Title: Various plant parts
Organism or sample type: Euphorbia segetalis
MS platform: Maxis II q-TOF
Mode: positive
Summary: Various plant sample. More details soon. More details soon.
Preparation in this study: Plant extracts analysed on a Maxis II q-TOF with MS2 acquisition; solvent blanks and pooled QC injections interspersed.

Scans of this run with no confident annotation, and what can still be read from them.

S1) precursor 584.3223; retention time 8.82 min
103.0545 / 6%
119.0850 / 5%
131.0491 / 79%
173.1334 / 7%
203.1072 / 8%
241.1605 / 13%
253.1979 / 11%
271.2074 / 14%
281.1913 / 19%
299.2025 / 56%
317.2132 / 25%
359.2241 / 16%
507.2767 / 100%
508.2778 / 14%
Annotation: Low-mass fragments fit 119.0850 C9H11+, 103.0545 C8H7+. Formula: undetermined. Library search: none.

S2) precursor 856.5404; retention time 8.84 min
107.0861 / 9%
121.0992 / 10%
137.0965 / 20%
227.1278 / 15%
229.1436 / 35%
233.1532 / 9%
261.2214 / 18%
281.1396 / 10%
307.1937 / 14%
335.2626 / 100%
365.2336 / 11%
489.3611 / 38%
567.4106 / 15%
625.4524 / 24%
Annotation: Low-mass fragments fit 137.0965 C9H13O+. Formula: undetermined. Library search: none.

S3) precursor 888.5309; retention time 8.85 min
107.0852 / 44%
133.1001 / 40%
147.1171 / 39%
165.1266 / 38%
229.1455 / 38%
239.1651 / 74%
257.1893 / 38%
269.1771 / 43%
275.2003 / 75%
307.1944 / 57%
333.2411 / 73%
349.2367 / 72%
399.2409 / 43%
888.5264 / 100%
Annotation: Low-mass fragments fit 147.1171 C11H15+, 107.0852 C8H11+. Formula: undetermined. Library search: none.

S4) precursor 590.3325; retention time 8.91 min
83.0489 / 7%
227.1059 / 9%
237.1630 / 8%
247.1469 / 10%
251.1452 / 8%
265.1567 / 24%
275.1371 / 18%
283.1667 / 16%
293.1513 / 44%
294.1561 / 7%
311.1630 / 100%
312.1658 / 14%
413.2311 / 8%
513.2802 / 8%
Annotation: Best ion formula, uncertain: C32H48NO9+. This ion alone may not settle the call.

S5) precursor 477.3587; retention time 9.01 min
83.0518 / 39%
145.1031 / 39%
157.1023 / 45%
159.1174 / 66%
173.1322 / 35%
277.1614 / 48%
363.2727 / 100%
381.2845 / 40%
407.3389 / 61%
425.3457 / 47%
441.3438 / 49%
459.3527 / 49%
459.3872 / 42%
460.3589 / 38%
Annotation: Best ion formula, uncertain: C29H49O5+. A better scan would help confirm this. Much of the strong signal is not assigned to this ion.

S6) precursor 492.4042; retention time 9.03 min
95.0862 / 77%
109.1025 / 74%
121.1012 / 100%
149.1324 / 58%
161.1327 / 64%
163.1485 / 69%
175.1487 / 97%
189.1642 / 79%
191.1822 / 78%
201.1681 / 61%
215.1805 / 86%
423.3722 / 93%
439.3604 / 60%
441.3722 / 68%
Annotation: Best ion formula, uncertain: C30H54NO4+.

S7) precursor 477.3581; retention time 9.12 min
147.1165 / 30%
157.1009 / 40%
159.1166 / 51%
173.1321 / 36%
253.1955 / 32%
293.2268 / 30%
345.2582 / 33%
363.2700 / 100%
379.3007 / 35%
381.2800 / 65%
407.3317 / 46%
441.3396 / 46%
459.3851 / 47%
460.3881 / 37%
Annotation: Ion C29H49O5+, likely [M+H]+ of C29H48O5; structure open. Likely class: Steroids and steroid derivatives.
Annotated peaks: 147.1165 = C11H15+; 157.1009 = C12H13+; 159.1166 = C12H15+; 173.1321 = C13H17+; 253.1955 = C19H25+; 345.2582 = C26H33+ loss of C3H16O5

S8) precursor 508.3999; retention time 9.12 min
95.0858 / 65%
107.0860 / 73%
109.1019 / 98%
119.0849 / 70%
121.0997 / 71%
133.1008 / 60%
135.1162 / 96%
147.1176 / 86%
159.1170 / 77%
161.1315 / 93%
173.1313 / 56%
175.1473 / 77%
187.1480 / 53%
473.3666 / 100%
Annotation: Ion C30H54NO5+, likely [M+NH4]+ of C30H50O5; structure open.
Annotated peaks: 95.0858 = C7H11+; 107.0860 = C8H11+; 119.0849 = C9H11+; 135.1162 = C10H15+; 159.1170 = C12H15+; 161.1315 = C12H17+; 173.1313 = C13H17+; 175.1473 = C13H19+; 187.1480 = C14H19+

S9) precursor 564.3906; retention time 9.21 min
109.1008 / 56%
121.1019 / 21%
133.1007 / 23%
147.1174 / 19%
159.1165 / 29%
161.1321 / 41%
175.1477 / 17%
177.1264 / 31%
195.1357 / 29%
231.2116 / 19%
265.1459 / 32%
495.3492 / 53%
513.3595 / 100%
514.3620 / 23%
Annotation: Best ion formula, uncertain: C32H54NO7+.

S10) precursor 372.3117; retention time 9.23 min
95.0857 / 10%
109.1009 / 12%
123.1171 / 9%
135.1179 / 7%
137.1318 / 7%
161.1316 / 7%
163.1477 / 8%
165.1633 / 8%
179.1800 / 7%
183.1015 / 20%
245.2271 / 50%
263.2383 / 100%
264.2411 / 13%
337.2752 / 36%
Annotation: Low-mass fragments fit 165.1633 C12H21+, 163.1477 C12H19+, 161.1316 C12H17+, 137.1318 C10H17+, 123.1171 C9H15+, 109.1009 C8H13+, 95.0857 C7H11+. Formula: undetermined. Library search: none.

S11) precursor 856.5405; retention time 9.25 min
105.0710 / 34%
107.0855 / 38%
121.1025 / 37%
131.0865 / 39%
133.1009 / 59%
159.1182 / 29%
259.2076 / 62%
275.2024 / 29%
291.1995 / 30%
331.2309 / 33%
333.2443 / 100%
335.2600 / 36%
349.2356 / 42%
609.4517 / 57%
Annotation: Low-mass fragments fit 107.0855 C8H11+. Formula: undetermined. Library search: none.

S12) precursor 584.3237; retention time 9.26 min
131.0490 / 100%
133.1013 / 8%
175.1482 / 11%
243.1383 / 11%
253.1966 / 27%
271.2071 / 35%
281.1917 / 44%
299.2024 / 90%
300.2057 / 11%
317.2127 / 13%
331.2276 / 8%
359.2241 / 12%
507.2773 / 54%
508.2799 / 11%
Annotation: Ion formula C33H46NO8+; adduct and structure open. A better scan would help confirm this.

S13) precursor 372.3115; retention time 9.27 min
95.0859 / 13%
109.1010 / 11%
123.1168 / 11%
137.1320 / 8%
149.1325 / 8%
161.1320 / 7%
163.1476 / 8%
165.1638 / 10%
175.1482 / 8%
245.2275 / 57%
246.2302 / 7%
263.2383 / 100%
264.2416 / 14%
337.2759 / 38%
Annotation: Ion formula C21H42NO4+; adduct and structure open.

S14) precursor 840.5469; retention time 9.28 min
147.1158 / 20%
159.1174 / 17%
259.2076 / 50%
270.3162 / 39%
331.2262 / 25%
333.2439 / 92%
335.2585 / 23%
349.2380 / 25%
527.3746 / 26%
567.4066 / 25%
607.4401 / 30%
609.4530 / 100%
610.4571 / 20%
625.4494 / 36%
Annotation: Low-mass fragments fit 147.1158 C11H15+. Formula: undetermined. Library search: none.

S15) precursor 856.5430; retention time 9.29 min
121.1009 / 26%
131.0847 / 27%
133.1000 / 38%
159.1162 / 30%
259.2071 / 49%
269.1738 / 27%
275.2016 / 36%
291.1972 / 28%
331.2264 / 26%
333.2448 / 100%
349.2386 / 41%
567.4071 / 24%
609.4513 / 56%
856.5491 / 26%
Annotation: Low-mass fragments fit 159.1162 C12H15+, 131.0847 C10H11+. Formula: undetermined. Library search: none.

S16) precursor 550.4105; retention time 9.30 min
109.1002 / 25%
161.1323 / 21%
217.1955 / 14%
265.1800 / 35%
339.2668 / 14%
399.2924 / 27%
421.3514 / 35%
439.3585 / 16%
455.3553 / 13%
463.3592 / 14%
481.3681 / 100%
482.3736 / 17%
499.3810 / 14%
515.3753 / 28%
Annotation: Ion C32H56NO6+, likely [M+NH4]+ of C32H52O6; structure open.

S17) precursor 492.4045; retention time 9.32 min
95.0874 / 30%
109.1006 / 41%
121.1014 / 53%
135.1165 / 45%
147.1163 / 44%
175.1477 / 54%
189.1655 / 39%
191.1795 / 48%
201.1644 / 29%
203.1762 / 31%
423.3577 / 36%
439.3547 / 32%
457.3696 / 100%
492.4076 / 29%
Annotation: Best ion formula, uncertain: C30H54NO4+.

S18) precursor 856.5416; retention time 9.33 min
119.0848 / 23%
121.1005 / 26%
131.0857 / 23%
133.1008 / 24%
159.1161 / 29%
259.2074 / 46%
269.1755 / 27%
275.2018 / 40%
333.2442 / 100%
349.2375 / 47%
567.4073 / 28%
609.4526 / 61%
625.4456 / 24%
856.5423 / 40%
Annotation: Low-mass fragments fit 159.1161 C12H15+, 131.0857 C10H11+, 119.0848 C9H11+. Formula: undetermined. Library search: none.

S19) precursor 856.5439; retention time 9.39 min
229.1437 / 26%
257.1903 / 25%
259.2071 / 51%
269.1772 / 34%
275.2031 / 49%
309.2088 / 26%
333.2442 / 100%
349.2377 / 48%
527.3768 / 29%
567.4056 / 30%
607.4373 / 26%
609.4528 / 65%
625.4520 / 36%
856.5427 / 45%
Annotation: Formula: undetermined. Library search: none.

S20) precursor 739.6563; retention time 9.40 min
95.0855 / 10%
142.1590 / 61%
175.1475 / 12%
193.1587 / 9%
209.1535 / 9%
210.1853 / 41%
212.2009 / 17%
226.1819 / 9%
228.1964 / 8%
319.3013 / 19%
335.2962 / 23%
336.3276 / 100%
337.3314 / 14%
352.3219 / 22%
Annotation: Low-mass fragments fit 142.1590 C9H20N+, 95.0855 C7H11+. Formula: undetermined. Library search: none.

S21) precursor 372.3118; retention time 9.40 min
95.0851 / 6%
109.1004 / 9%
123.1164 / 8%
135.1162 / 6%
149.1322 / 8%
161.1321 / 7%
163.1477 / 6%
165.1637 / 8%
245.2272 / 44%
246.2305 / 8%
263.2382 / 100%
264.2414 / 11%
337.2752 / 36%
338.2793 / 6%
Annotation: Best ion formula, uncertain: C21H42NO4+. This ion alone may not settle the call.

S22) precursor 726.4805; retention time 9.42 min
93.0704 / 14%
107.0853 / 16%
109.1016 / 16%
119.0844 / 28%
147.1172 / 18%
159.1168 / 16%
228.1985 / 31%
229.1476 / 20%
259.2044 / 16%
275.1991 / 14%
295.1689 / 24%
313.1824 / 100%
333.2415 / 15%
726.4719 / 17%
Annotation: Ion formula C39H68NO11+; adduct and structure open. A better scan would help confirm this.
Annotated peaks: 93.0704 = C7H9+; 107.0853 = C8H11+; 109.1016 = C8H13+; 119.0844 = C9H11+; 147.1172 = C11H15+; 159.1168 = C12H15+; 259.2044 = C18H27O+; 275.1991 = C18H27O2+; 295.1689 = C20H23O2+; 313.1824 = C23H23N+•; 333.2415 = C21H33O3+; 726.4719 = C39H68NO11+ (precursor)

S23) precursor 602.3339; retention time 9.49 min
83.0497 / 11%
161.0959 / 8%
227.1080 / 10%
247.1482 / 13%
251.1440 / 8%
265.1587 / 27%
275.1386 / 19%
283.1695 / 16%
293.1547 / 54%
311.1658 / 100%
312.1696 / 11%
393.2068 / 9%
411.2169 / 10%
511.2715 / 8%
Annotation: Best ion formula, uncertain: C33H48NO9+.
Annotated peaks: 83.0497 = C5H7O+; 161.0959 = C11H13O+; 247.1482 = C19H19+; 265.1587 = C19H21O+; 283.1695 = C19H23O2+; 311.1658 = C23H21N+•; 393.2068 = C25H29O4+; 411.2169 = C25H31O5+ loss of C8H17NO4

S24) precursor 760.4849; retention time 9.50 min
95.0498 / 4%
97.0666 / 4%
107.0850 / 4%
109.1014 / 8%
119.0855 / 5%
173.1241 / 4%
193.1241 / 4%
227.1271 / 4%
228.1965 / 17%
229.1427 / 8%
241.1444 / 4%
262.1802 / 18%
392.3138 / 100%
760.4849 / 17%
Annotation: Best ion formula, uncertain: C39H70NO13+.
Annotated peaks: 107.0850 = C8H11+; 109.1014 = C8H13+; 119.0855 = C9H11+; 227.1271 = C12H19O4+; 229.1427 = C12H21O4+; 262.1802 = C16H24NO2+; 392.3138 = C24H42NO3+; 760.4849 = C39H70NO13+ (precursor)

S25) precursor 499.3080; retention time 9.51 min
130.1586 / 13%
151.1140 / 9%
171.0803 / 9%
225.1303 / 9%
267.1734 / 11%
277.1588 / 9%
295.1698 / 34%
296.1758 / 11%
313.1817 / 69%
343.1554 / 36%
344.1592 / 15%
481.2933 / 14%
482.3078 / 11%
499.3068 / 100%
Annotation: Low-mass fragments fit 130.1586 C8H20N+. Formula: undetermined. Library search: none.

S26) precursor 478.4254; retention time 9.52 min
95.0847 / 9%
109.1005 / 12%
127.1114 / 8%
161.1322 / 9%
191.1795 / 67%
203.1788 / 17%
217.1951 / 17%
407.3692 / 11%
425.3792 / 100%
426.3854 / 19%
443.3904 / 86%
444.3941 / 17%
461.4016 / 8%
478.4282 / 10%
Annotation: Ion formula C30H56NO3+; adduct and structure open.

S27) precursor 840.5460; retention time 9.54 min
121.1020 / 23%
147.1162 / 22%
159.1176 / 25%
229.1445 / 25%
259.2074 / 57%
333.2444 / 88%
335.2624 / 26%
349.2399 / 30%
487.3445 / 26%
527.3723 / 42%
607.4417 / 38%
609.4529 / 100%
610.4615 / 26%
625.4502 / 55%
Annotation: Low-mass fragments fit 147.1162 C11H15+. Formula: undetermined. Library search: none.

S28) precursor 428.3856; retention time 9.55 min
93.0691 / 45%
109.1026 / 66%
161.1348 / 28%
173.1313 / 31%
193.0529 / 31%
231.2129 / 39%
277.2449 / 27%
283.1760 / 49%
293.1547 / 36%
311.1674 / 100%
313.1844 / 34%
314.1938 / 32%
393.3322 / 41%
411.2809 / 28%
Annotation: Low-mass fragments fit 173.1313 C13H17+, 93.0691 C7H9+. Formula: undetermined. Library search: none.

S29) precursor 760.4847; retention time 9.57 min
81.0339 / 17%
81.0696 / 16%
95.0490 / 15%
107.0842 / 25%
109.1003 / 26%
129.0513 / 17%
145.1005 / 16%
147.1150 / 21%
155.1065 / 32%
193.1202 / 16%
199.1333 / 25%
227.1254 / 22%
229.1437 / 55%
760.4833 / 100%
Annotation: Best ion formula, uncertain: C39H70NO13+.
